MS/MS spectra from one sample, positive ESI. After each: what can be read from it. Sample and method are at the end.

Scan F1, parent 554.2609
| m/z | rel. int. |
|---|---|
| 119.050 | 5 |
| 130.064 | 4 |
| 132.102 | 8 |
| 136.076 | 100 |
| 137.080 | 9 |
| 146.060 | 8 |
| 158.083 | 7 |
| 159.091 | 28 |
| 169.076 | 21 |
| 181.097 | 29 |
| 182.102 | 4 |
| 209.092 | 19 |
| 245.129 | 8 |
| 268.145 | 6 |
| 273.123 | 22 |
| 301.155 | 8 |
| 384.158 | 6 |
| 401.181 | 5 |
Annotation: Small ions: 159.091 C10H11N2+, 136.076 C8H10NO+. Often a marker: 159.091 (tryptophan immonium), 136.076 (tyrosine immonium); isomers are possible. Candidate ion formulas, none certain: C28H36N5O7+, score 0.11. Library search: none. Elutes at 301 s.

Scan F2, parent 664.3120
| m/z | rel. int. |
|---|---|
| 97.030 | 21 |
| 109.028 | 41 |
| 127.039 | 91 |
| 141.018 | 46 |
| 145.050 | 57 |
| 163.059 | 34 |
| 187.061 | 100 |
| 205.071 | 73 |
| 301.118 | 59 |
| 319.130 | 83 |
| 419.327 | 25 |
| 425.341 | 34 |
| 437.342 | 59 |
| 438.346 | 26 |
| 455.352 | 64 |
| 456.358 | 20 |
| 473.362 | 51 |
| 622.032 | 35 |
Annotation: Small ions: 145.050 C6H9O4+. No formula scored well. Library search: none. Elutes at 264 s.

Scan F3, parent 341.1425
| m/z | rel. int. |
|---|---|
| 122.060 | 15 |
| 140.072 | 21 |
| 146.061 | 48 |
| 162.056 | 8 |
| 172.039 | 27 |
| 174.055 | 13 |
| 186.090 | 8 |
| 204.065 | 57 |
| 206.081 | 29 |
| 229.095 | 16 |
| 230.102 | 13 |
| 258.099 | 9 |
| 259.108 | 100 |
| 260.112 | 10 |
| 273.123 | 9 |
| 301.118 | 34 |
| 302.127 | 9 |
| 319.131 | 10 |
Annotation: Small ions: 122.060 C7H8NO+. No formula scored well. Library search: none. Elutes at 224 s.

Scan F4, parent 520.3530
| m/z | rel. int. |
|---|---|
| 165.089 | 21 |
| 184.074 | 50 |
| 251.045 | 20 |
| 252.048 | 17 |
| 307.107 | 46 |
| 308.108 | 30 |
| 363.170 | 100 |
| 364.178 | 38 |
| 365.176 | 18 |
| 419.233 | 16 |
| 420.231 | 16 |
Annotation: Tentative composition C30H51NO4P+. Elutes at 496 s.

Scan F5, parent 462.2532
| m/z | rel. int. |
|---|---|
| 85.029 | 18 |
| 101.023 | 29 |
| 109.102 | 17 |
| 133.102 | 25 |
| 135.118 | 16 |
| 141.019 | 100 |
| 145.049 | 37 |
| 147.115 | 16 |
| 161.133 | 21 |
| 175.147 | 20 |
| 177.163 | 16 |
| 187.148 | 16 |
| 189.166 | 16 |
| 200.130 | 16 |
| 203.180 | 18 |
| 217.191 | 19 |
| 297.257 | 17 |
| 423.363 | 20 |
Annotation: Small ions: 161.133 C12H17+, 141.019 C6H5O4+, 133.102 C10H13+, 109.102 C8H13+, 101.023 C4H5O3+. No formula scored well. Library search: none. Elutes at 375 s.

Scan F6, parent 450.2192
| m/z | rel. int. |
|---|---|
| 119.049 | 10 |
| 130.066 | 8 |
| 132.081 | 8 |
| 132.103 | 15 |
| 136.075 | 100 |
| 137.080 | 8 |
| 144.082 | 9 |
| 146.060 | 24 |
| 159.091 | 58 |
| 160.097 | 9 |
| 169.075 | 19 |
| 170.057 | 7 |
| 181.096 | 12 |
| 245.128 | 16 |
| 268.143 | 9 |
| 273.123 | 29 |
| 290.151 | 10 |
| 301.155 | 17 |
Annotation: Small ions: 159.091 C10H11N2+, 132.081 C9H10N+. Often a marker: 159.091 (tryptophan immonium); isomers are possible. No formula scored well. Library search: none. Elutes at 276 s.

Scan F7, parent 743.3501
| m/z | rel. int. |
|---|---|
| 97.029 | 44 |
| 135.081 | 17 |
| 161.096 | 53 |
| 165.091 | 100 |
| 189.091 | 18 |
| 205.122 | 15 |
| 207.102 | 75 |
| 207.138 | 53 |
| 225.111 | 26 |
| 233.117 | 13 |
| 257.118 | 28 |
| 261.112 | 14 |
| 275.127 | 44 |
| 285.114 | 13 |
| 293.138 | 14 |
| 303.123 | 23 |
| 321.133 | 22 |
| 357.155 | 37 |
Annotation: Candidate ion formulas, none certain: C36H55O16+, score 0.75. If right, neutral C36H54O16, [M+H]+. If C36H55O16+: peaks explained: 357.155 C17H25O8+, 321.133 C17H21O6+, 303.123 C17H19O5+, 293.138 C16H21O5+, 275.127 C16H19O4+, 261.112 C15H17O4+, 257.118 C16H17O3+, 233.117 C14H17O3+, 225.111 C12H17O4+, 207.138 C13H19O2+, 207.102 C12H15O3+, 205.122 C13H17O2+, 189.091 C12H13O2+, 165.091 C10H13O2+, 161.096 C11H13O+, 135.081 C9H11O+, 97.029 C5H5O2+. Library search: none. Elutes at 274 s.

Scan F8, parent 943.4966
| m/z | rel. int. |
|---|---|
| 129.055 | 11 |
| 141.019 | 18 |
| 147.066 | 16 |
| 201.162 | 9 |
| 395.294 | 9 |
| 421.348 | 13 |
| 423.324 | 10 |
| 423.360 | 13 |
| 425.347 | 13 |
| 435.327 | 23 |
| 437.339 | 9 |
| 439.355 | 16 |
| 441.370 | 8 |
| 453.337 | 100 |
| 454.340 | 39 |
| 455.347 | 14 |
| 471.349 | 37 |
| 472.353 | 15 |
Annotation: Small ions: 141.019 C6H5O4+, 129.055 C6H9O3+. No formula scored well. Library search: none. Elutes at 331 s.

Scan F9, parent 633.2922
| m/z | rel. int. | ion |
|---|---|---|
| 140.072 | 11 |  |
| 191.048 | 12 |  |
| 204.066 | 10 | C11H10NO3+ |
| 297.124 | 17 | C17H17N2O3+ |
| 313.119 | 10 | C17H17N2O4+ |
| 337.119 | 66 | C19H17N2O4+ |
| 338.126 | 50 | C19H18N2O4+• |
| 339.134 | 100 | C19H19N2O4+ |
| 340.141 | 26 | C19H20N2O4+• |
| 369.146 | 19 | C20H21N2O5+ |
| 371.161 | 36 | C20H23N2O5+ |
| 460.187 | 31 | C26H26N3O5+ loss of C8H15NO3 |
| 461.193 | 16 | C23H29N2O8+ loss of C11H12N2 |
| 478.199 | 50 |  |
| 479.201 | 11 |  |
| 510.220 | 11 |  |
| 601.267 | 36 | C33H37N4O7+ loss of CH4O |
| 602.270 | 15 |  |
Annotation: Tentatively C=CC1=C(C)C(Cc2[nH]c(C3c4[nH]c(CC5NC(=O)C(C)=C5CCO)c(C)c4C(=O)C3C(=O)OC)c(CCC(=O)O)c2C)NC1=O (C34H40N4O8, [M+H]+). Likely class: Tetrapyrroles and derivatives. Elutes at 290 s.
Chance of each structure for C34H40N4O8 [M+H]+: 65% C=CC1=C(C)C(Cc2[nH]c(C3c4[nH]c(CC5NC(=O)C(C)=C5CCO)c(C)c4C(=O)C3C(=O)OC)c(CCC(=O)O)c2C)NC1=O; 35% not listed

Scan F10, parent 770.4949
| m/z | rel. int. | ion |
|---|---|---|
| 107.085 | 9 | C8H11+ |
| 121.103 | 9 |  |
| 184.073 | 43 | C5H15NO4P+ |
| 261.222 | 13 | C18H29O+ |
| 293.209 | 12 |  |
| 306.278 | 11 | C20H36NO+ |
| 335.257 | 16 | C21H35O3+ |
| 337.273 | 14 | C21H37O3+ |
| 352.153 | 11 |  |
| 365.105 | 11 |  |
| 491.370 | 13 |  |
| 595.472 | 100 |  |
| 596.477 | 54 |  |
| 597.476 | 12 |  |
| 611.468 | 19 | C39H63O5+ loss of C2H10NO5P |
| 629.478 | 28 | C39H65O6+ loss of C2H8NO4P |
| 630.480 | 15 |  |
| 631.495 | 13 | C39H67O6+ loss of C2H6NO4P |
Annotation: Tentative composition C41H73NO10P+. Elutes at 530 s.

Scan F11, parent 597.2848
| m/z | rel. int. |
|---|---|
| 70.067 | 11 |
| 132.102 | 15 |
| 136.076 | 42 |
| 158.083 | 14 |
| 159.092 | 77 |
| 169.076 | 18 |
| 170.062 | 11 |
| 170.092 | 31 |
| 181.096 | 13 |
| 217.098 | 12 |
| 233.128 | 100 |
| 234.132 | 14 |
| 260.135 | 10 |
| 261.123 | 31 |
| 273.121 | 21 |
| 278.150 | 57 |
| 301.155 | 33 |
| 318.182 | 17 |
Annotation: Small ions: 170.092 C7H12N3O2+, 159.092 C10H11N2+, 136.076 C8H10NO+. Often a marker: 159.092 (tryptophan immonium), 136.076 (tyrosine immonium); isomers are possible. No formula scored well. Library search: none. Elutes at 278 s.

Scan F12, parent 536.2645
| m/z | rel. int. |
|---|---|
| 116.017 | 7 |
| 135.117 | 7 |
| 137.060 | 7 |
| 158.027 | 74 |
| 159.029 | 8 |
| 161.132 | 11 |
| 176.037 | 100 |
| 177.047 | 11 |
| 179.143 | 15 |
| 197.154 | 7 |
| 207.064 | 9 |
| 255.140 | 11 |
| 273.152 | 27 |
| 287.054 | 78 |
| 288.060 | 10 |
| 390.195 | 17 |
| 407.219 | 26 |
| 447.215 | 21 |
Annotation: Small ions: 161.132 C12H17+, 135.117 C10H15+. No formula scored well. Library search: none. Elutes at 249 s.

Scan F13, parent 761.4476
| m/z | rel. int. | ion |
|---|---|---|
| 135.116 | 7 | C10H15+ |
| 141.018 | 28 | C6H5O4+ |
| 149.133 | 7 | C11H17+ |
| 163.146 | 7 |  |
| 201.164 | 13 | C15H21+ |
| 203.181 | 8 |  |
| 205.161 | 7 |  |
| 217.196 | 10 |  |
| 219.174 | 17 | C15H23O+ |
| 245.191 | 14 | C17H25O+ |
| 313.250 | 8 |  |
| 381.315 | 10 | C27H41O+ |
| 409.347 | 18 | C29H45O+ |
| 421.348 | 52 | C30H45O+ |
| 422.346 | 11 |  |
| 423.362 | 19 | C30H47O+ |
| 439.357 | 100 | C30H47O2+ |
| 440.360 | 19 |  |
Annotation: Tentative composition C42H65O12+. Elutes at 370 s.

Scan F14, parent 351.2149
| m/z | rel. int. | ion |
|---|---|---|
| 123.115 | 5 |  |
| 202.108 | 7 |  |
| 245.152 | 10 | C14H22NaO2+ loss of C4H10O3 |
| 333.203 | 10 | C18H30NaO4+ loss of H2O |
| 351.214 | 100 | precursor |
Annotation: Tentative composition C18H32NaO5+. Elutes at 316 s.

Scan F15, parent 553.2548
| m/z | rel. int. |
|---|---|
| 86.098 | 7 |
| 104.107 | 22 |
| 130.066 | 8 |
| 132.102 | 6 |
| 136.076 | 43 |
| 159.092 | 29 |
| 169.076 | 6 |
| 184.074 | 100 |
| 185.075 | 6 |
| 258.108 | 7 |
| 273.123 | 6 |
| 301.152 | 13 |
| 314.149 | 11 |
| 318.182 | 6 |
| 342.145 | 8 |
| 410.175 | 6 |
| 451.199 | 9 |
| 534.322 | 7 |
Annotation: Small ions: 159.092 C10H11N2+, 136.076 C8H10NO+, 132.102 C6H14NO2+, 130.066 C9H8N+, 104.107 C5H14NO+. Often a marker: 159.092 (tryptophan immonium), 136.076 (tyrosine immonium), 104.107 (choline); isomers are possible. No formula scored well. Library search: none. Elutes at 303 s.

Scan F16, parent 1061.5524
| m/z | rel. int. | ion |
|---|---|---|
| 129.054 | 7 | C6H9O3+ |
| 141.018 | 9 | C6H5O4+ |
| 147.066 | 5 | C6H11O4+ |
| 159.029 | 5 | C6H7O5+ |
| 189.164 | 5 | C14H21+ |
| 191.178 | 4 |  |
| 203.178 | 6 |  |
| 217.194 | 7 | C16H25+ |
| 245.191 | 4 |  |
| 405.350 | 19 | C30H45+ |
| 406.358 | 9 |  |
| 423.362 | 100 | C30H47O+ |
| 424.365 | 29 |  |
| 425.371 | 6 |  |
| 499.377 | 4 | C32H51O4+ |
| 581.380 | 6 |  |
| 599.393 | 12 | C36H55O7+ |
| 600.399 | 5 |  |
Annotation: Ion C52H85O22+, likely [M+H]+ of C52H84O22; structure open. Elutes at 359 s.

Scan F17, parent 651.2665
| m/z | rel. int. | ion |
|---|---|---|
| 140.070 | 54 | C7H10NO2+ |
| 148.076 | 51 | C9H10NO+ |
| 285.125 | 11 | C19H15N3+• |
| 287.139 | 100 | C16H19N2O3+ |
| 288.142 | 20 |  |
| 301.118 | 9 | C16H17N2O4+ |
| 303.134 | 59 | C16H19N2O4+ |
| 304.137 | 9 |  |
| 313.119 | 10 | C17H17N2O4+ |
| 406.178 | 8 |  |
| 448.187 | 43 | C25H26N3O5+ |
| 449.193 | 29 | C22H29N2O8+ |
| 450.199 | 10 | C22H30N2O8+• |
| 474.167 | 17 | C26H24N3O6+ loss of C7H15NO4 |
| 475.173 | 15 |  |
| 589.264 | 24 | C32H37N4O7+ loss of CH2O3 |
| 590.269 | 10 |  |
| 615.246 | 16 | C33H35N4O8+ loss of 2 H2O |
Annotation: Ion C33H39N4O10+, likely [M+H]+ of C33H38N4O10; structure open. Likely class: Tetrapyrroles and derivatives. Elutes at 234 s.

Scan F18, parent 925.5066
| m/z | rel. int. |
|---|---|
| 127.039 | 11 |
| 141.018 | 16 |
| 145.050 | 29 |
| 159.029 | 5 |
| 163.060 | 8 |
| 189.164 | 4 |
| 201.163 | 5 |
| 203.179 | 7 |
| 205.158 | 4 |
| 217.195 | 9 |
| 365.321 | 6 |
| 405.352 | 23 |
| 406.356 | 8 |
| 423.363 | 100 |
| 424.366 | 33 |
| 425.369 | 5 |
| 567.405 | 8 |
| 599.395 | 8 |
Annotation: Small ions: 163.060 C6H11O5+, 159.029 C6H7O5+, 145.050 C6H9O4+, 141.018 C6H5O4+, 127.039 C6H7O3+. No formula scored well. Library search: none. Elutes at 375 s.

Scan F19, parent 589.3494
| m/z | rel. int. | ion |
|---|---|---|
| 109.101 | 15 | C8H13+ |
| 119.086 | 4 | C9H11+ |
| 155.010 | 6 | C3H8O5P+ |
| 155.106 | 12 |  |
| 161.132 | 4 | C12H17+ |
| 173.116 | 15 |  |
| 229.145 | 21 |  |
| 263.237 | 13 | C18H31O+ |
| 264.245 | 4 |  |
| 337.275 | 12 | C21H37O3+ |
| 338.270 | 5 |  |
| 491.375 | 100 | C30H51O5+ loss of H3PO4 |
| 492.375 | 41 |  |
| 493.384 | 5 |  |
Annotation: A weak lead: PA 27:3;O, C30H53O9P, [M+H]+. Elutes at 498 s.

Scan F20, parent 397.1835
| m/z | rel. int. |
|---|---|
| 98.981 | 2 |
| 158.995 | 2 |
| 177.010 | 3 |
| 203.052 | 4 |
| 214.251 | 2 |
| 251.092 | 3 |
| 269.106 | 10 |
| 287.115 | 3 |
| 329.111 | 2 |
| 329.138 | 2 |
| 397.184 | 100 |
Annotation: Tentative composition C18H30NaO8+. Possibly formed in the source. Elutes at 251 s.

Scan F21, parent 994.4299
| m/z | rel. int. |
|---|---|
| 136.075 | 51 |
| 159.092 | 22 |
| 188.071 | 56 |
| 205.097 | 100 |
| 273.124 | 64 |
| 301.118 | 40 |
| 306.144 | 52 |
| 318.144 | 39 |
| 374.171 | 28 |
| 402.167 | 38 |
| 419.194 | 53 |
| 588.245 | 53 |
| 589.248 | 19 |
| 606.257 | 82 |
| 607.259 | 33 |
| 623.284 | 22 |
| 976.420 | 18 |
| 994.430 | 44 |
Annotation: Neutral losses: H2O to 976.420. Small ions: 159.092 C10H11N2+. Often a marker: 159.092 (tryptophan immonium); isomers are possible. No formula scored well. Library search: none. Elutes at 268 s.

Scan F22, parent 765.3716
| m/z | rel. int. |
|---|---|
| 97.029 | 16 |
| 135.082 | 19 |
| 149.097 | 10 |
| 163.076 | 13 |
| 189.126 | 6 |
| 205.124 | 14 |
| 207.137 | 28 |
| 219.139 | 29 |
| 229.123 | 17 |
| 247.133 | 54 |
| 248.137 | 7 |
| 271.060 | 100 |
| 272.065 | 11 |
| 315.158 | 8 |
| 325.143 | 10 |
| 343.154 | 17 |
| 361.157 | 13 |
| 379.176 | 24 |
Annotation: Small ions: 149.097 C10H13O+, 97.029 C5H5O2+. No formula scored well. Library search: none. Elutes at 292 s.

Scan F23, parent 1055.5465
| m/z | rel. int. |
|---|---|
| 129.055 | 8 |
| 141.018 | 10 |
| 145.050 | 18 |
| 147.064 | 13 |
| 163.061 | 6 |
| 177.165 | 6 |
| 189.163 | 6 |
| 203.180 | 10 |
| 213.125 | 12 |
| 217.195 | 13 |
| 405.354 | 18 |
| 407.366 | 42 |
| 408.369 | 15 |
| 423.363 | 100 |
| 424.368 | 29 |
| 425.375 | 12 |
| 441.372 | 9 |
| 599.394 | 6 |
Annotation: Small ions: 145.050 C6H9O4+, 129.055 C6H9O3+. No formula scored well. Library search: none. Elutes at 374 s.

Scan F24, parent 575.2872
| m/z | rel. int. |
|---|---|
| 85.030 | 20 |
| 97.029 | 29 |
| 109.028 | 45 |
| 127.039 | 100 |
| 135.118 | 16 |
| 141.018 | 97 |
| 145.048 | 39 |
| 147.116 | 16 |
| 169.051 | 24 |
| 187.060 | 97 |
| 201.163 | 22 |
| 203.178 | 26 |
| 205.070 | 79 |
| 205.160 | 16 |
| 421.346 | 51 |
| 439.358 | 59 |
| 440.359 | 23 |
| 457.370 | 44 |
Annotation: Small ions: 169.051 C9H5N4+, 127.039 C6H7O3+, 97.029 C5H5O2+. No formula scored well. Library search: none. Elutes at 282 s.

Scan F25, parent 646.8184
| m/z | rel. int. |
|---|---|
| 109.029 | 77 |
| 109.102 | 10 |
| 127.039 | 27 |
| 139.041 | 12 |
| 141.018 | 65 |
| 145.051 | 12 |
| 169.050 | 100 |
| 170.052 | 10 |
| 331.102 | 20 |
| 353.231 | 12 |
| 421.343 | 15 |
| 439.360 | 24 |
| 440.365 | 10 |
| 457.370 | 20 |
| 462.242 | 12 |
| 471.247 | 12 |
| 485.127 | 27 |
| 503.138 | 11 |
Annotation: Small ions: 141.018 C6H5O4+, 109.102 C8H13+. No formula scored well. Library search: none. Elutes at 333 s.

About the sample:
Source given for the study: food metagenome
Instrument: maXis
Material: beverage
Extract: ethanol-water
Method: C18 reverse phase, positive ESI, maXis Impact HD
Project: GFOP - Food - Plate1-26;28
